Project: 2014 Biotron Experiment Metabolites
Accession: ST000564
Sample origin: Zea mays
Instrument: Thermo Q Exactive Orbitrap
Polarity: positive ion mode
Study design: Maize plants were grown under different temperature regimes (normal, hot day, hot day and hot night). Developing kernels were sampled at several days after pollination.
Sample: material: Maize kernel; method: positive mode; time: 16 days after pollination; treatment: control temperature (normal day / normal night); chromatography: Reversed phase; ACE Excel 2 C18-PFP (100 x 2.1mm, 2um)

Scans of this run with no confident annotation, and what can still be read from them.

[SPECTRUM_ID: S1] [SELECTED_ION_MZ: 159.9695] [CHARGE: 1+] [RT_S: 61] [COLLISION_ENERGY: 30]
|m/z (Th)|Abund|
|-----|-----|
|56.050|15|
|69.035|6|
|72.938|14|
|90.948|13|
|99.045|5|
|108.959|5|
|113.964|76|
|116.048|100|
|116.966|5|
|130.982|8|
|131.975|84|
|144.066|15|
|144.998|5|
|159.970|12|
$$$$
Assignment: Reads as inorganic or metal-containing ion. A better scan would help confirm this. (p = 0.78) The spectrum may be mixed.

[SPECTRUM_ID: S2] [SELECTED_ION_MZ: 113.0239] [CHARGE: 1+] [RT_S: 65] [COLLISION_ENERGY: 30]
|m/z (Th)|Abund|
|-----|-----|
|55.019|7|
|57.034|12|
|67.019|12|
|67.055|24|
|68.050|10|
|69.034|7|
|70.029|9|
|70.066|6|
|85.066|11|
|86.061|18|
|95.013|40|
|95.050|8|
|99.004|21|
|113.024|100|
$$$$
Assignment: By mass alone: 95.013 C5H3O2+, 69.034 C4H5O+, 67.019 C4H3O+, 57.034 C3H5O+, 55.019 C3H3O+. No formula scored well. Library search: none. The spectrum may be mixed.

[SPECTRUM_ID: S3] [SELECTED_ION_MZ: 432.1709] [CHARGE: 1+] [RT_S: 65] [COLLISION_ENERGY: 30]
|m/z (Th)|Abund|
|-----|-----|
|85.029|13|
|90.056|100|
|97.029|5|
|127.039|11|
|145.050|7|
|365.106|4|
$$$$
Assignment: By mass alone: 90.056 C3H8NO2+, 85.029 C4H5O2+. No formula scored well. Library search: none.

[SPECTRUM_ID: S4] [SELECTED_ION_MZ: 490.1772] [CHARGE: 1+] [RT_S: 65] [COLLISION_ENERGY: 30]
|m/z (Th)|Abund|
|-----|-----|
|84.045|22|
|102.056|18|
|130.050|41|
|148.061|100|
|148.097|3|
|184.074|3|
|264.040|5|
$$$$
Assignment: Reads as magnesium adduct ion (MgC17H30N4O11+). (p = 0.56)

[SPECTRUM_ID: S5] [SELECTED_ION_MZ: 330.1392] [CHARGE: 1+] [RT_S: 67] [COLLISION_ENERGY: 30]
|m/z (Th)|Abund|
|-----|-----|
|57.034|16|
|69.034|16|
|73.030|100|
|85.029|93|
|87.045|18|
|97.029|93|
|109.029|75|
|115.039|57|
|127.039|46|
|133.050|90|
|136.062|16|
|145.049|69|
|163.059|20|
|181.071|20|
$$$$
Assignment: By mass alone: 115.039 C5H7O3+, 97.029 C5H5O2+, 87.045 C4H7O2+, 85.029 C4H5O2+, 73.030 C3H5O2+, 69.034 C4H5O+, 57.034 C3H5O+. No formula scored well. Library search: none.

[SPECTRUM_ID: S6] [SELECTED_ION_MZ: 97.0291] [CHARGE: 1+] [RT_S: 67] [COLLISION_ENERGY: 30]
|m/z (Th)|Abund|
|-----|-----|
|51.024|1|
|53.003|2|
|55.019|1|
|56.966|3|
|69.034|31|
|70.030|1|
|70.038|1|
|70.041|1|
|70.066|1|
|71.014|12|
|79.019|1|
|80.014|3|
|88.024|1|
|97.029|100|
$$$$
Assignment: By mass alone: 71.014 C3H3O2+, 69.034 C4H5O+. No formula scored well. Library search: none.

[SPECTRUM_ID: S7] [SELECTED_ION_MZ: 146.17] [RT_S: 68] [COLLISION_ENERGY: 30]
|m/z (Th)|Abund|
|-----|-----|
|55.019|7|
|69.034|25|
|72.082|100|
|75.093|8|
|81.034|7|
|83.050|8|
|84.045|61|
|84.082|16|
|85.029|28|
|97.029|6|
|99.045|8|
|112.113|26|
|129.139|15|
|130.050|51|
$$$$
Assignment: No formula scored well. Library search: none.

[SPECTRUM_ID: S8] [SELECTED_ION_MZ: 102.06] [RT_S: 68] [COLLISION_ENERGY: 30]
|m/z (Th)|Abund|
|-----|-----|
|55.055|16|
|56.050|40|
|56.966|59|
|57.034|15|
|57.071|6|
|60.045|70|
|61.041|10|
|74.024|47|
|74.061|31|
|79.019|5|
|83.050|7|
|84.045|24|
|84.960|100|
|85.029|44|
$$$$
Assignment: No formula scored well. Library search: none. The spectrum may be mixed.

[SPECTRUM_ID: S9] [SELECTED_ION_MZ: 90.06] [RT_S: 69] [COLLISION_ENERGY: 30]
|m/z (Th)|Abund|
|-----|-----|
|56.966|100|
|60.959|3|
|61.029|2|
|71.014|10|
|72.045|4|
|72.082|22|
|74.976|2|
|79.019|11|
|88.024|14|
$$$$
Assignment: No formula scored well. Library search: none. The spectrum may be mixed.

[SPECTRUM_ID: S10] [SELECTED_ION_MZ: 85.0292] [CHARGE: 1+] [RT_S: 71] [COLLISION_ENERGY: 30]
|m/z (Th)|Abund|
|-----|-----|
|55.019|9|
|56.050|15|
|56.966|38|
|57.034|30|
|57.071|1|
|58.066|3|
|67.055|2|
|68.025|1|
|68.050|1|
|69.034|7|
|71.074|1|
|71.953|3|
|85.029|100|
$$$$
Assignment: By mass alone: 69.034 C4H5O+, 57.034 C3H5O+, 55.019 C3H3O+. No formula scored well. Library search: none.

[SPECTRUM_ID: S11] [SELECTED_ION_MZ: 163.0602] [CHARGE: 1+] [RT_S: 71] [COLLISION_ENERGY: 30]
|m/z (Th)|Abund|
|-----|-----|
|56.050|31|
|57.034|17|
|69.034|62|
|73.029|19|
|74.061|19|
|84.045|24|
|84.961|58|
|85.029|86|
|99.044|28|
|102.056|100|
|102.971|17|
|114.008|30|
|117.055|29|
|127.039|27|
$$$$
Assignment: By mass alone: 117.055 C5H9O3+, 102.056 C4H8NO2+, 85.029 C4H5O2+, 84.045 C4H6NO+, 73.029 C3H5O2+, 69.034 C4H5O+, 57.034 C3H5O+, 56.050 C3H6N+. No formula scored well. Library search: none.

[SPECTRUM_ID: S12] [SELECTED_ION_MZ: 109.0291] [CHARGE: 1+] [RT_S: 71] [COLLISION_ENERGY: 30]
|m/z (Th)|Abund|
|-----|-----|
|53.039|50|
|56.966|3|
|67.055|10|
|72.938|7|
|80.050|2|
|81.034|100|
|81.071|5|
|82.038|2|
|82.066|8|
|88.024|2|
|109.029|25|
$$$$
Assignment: By mass alone: 81.034 C5H5O+, 53.039 C4H5+. No formula scored well. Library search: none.

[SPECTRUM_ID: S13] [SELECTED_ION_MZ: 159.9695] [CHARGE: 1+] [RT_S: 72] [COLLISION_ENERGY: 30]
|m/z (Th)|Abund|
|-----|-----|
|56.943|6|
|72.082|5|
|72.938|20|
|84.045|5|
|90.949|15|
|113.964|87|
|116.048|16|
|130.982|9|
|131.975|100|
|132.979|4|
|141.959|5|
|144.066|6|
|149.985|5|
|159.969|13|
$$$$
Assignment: Reads as inorganic or metal-containing ion. (p = 0.80)

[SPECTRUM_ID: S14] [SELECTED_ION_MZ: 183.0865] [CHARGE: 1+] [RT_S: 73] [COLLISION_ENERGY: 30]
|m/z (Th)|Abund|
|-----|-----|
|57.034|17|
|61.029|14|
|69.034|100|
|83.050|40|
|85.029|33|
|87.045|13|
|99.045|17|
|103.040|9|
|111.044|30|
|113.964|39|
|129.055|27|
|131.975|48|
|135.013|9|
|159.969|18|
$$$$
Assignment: By mass alone: 83.050 C5H7O+, 69.034 C4H5O+, 61.029 C2H5O2+, 57.034 C3H5O+. No formula scored well. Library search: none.

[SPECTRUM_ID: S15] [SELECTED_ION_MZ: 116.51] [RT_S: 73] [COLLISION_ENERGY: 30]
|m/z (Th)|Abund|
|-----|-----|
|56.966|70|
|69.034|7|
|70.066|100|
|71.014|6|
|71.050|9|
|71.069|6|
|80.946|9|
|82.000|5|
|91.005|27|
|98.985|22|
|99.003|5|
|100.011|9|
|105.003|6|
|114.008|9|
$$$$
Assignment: No formula scored well. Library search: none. The spectrum may be mixed.

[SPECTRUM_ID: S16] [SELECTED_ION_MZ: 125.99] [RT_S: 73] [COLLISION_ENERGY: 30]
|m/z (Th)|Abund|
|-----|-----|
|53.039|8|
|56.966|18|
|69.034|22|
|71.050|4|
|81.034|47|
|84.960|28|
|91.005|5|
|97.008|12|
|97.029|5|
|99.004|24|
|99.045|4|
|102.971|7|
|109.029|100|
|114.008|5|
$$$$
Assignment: No formula scored well. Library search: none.

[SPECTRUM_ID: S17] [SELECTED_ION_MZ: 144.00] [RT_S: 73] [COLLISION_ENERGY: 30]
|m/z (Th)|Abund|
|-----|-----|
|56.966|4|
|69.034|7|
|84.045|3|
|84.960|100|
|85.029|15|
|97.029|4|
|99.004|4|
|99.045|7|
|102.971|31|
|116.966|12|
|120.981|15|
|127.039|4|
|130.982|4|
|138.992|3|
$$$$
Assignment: Reads as inorganic or metal-containing ion. (p = 0.80)

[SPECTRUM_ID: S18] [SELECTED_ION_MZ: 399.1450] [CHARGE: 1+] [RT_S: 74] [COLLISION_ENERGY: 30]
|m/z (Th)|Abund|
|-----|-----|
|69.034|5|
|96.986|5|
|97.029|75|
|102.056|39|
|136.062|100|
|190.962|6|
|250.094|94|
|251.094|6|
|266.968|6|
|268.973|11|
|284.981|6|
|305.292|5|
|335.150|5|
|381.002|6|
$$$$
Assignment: By mass alone: 102.056 C4H8NO2+, 97.029 C5H5O2+. No formula scored well. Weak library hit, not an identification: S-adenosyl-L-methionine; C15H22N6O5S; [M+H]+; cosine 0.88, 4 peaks.

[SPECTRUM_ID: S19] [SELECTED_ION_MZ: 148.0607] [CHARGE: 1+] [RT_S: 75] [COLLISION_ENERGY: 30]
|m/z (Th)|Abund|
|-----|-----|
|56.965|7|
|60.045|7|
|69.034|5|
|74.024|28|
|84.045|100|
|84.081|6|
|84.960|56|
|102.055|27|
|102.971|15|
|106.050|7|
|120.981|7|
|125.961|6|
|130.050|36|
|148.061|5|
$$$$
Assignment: By mass alone: 130.050 C5H8NO3+, 106.050 C3H8NO3+, 102.055 C4H8NO2+, 84.045 C4H6NO+, 74.024 C2H4NO2+, 60.045 C2H6NO+. No formula scored well. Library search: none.

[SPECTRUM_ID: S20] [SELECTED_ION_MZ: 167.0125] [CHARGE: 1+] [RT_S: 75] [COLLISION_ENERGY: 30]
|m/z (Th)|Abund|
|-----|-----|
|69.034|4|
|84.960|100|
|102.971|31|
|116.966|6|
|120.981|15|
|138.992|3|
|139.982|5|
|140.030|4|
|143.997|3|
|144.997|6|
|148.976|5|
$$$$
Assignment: Reads as inorganic or metal-containing ion. (p = 0.80) The spectrum may be mixed.

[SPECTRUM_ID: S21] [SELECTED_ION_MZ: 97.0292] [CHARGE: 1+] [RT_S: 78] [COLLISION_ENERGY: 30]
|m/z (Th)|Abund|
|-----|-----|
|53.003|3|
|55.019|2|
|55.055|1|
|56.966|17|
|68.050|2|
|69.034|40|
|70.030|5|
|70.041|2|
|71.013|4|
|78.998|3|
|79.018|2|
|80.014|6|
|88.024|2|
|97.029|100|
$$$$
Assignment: By mass alone: 71.013 C3H3O2+, 69.034 C4H5O+, 55.019 C3H3O+. No formula scored well. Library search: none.

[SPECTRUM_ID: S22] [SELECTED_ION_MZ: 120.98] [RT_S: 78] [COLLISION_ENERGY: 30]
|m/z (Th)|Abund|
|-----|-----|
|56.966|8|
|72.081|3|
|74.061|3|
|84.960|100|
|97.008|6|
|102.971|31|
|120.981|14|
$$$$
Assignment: No formula scored well. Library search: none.

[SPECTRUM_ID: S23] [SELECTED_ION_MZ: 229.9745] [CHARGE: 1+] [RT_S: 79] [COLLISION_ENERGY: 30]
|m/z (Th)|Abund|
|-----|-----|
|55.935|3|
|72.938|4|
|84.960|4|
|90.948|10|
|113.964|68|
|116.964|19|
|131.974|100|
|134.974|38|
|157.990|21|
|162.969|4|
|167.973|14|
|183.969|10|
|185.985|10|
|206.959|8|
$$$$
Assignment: Reads as inorganic or metal-containing ion. (p = 0.80)

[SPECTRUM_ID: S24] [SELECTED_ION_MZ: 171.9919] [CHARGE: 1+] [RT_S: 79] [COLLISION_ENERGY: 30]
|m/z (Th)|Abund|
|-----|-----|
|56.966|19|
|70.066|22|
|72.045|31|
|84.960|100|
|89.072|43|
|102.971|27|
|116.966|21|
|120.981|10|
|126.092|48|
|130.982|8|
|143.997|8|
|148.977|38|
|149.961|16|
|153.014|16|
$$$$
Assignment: No formula scored well. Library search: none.

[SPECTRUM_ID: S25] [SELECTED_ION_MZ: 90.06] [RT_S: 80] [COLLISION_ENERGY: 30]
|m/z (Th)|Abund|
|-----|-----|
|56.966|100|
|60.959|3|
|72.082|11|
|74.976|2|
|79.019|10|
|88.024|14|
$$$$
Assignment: No formula scored well. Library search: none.

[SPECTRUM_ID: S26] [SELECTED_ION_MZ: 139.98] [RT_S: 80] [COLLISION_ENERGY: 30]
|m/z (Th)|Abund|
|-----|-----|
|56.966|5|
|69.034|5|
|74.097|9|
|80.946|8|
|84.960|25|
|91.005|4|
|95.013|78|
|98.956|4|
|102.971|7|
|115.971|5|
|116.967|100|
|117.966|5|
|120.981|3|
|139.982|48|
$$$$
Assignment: Reads as inorganic or metal-containing ion. (p = 0.80)

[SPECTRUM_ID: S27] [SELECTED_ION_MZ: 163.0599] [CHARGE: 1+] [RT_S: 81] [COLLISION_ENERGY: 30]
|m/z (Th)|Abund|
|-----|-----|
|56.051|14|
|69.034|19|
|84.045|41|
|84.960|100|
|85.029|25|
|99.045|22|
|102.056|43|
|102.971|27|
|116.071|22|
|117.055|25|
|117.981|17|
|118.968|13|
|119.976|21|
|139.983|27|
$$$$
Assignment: By mass alone: 117.055 C5H9O3+, 102.056 C4H8NO2+, 85.029 C4H5O2+, 84.045 C4H6NO+, 69.034 C4H5O+, 56.051 C3H6N+. No formula scored well. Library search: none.

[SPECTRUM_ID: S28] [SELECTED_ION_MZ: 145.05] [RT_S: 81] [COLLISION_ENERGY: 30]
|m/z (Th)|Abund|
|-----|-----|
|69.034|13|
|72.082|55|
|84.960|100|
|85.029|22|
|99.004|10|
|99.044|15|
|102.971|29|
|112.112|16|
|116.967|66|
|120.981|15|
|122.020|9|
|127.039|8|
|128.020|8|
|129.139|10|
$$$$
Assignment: By mass alone: 85.029 C4H5O2+, 69.034 C4H5O+. No formula scored well. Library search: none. The spectrum may be mixed.

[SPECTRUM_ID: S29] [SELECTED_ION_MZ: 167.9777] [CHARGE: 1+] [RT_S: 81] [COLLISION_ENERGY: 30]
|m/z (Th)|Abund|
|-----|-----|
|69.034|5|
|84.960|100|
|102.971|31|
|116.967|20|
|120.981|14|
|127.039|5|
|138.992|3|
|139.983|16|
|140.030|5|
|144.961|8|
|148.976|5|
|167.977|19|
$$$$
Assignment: Reads as inorganic or metal-containing ion. (p = 0.80)
